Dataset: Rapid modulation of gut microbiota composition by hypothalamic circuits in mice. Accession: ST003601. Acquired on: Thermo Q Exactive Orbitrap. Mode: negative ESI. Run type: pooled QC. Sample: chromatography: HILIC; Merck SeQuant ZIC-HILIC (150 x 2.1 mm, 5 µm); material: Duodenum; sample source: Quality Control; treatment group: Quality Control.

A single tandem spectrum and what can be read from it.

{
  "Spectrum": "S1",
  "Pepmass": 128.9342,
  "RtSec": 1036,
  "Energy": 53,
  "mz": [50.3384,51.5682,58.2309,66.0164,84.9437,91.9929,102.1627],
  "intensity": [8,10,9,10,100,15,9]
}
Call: Reads as inorganic or metal-containing ion. A better scan would help confirm this. Estimated probability 0.78.
